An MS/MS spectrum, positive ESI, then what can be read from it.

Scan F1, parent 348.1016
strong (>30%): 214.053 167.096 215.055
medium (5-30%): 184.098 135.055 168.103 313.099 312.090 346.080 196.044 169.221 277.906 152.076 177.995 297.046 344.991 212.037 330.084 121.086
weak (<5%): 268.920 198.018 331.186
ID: Ion C16H18N3O4S+, likely [M+H]+ of C16H17N3O4S; structure open. Confidence 0.72. RT = 2.3 min.
Peak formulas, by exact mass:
214.053: C9H12NO3S+
196.044: C9H10NO2S+
184.098: C9H14NO3+
168.103: C9H14NO2+
135.055: C7H7N2O+
Possible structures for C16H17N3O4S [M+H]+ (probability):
14% COc1c(CO)cnc(CS(=O)c2nc3ccc(O)cc3[nH]2)c1C (in silico)
3% COc1cnc(CS(=O)c2nc3ccccc3n2O)c(C)c1OC
83% none of these

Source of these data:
Species: Homo sapiens
MS platform: maXis
Preparation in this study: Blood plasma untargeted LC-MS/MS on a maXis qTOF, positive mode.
Study design: Human blood plasma was collected over time after a dose of probe drugs (omeprazole, dextromethorphan, caffeine, midazolam) before and after antibiotic treatment to test how the gut microbiome affects drug metabolism. The data also serve to test ion identity networking.
Clinical group: before antibiotics
Method: LC-MS/MS positive mode maXis
Time: 120 min after dosing
Treatment: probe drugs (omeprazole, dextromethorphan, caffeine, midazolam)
Material: blood plasma
Title: INN - Drug Metabolism Blood
Tags: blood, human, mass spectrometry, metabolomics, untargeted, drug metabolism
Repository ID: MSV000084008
